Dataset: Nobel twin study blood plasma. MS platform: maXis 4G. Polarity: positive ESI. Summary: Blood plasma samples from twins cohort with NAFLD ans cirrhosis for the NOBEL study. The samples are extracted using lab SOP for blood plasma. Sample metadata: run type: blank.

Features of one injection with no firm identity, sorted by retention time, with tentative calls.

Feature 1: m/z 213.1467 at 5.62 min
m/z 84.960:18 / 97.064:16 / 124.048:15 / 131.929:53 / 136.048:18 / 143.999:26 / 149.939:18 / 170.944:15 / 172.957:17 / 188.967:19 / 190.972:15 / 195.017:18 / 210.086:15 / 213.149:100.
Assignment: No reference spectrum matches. No formula scored well.

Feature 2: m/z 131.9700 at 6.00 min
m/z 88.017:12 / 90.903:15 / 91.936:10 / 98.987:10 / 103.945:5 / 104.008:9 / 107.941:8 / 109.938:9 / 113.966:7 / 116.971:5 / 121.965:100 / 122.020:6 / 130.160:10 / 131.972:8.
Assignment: Reads as inorganic or metal-containing ion.

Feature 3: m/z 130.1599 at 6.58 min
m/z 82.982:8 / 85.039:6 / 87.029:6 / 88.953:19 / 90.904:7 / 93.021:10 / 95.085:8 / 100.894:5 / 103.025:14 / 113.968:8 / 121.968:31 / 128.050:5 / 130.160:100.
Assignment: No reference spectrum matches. No formula scored well.

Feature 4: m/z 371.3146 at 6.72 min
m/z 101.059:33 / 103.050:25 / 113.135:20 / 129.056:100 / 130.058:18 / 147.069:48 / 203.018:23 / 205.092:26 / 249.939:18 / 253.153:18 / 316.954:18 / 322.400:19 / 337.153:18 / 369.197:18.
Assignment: Best ion formula, uncertain: C22H43O4+. This scan alone may not settle the call. Much of the strong signal is not assigned to this ion.

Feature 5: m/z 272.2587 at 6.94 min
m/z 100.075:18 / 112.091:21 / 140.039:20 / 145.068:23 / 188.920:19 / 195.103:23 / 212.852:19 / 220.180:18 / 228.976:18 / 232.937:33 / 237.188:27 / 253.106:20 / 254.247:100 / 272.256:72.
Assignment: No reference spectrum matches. No formula scored well. Neutral losses: H2O to 254.247.

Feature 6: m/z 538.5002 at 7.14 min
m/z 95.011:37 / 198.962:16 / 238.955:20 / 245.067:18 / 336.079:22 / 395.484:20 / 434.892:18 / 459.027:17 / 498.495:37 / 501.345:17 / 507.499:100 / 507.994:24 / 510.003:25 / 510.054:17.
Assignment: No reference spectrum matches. No formula scored well.

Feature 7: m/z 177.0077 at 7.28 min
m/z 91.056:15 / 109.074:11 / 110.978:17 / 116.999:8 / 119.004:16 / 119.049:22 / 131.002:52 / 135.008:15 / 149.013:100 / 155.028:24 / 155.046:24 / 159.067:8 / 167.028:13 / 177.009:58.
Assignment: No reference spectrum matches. No formula scored well. Neutral losses: CO to 149.013, CH2O2 to 131.002.

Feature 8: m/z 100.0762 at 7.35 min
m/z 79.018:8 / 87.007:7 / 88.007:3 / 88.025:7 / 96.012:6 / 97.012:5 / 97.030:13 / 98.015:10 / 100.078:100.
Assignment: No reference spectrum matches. No formula scored well.

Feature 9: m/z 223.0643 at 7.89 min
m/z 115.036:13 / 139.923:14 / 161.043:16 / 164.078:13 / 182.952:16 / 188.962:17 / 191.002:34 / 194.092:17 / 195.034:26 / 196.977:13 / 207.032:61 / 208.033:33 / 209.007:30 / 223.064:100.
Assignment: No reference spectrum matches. No formula scored well. Neutral losses: C2H4 to 195.034.

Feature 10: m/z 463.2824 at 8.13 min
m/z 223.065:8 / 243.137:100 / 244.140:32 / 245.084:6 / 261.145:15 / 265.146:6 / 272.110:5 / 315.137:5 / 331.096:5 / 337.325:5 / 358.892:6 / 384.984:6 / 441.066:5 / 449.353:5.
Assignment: Best ion formula, uncertain: C28H40NaO4+.
Peaks:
261.145 C14H22NaO3+
243.137 C16H19O2+

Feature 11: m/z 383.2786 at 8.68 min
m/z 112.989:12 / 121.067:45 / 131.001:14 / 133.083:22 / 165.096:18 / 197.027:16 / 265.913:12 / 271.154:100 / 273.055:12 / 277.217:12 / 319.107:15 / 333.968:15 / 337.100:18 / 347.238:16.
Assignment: Composition C22H39O5+; not identified further. Much of the strong signal is not assigned to this ion.

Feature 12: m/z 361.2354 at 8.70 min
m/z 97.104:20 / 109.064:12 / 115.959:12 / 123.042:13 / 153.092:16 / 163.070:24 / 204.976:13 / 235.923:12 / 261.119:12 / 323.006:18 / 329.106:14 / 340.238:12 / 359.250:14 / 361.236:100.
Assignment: Best ion formula, uncertain: C20H34NaO4+. Another ion of the same compound would help confirm this. Much of the strong signal is not assigned to this ion.

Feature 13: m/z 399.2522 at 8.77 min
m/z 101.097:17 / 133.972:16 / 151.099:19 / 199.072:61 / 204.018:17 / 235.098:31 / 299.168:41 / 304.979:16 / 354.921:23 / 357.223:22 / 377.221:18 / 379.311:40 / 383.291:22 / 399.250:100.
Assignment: Best ion formula, uncertain: C18H40O7P+. This scan alone may not settle the call. Much of the strong signal is not assigned to this ion.

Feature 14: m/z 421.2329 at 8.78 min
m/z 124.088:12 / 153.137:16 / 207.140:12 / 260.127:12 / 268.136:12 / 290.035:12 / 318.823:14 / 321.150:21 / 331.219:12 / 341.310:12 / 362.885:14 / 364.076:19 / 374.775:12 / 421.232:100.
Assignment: Best ion formula, uncertain: C18H39NaO7P+. This scan alone may not settle the call. Much of the strong signal is not assigned to this ion.

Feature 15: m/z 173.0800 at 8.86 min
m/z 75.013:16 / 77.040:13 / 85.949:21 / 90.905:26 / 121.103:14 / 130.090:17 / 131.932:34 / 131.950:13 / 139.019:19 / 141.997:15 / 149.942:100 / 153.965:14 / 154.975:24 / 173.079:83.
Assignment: Best ion formula, uncertain: C8H13O4+. May be an in-source fragment. Much of the strong signal is not assigned to this ion.
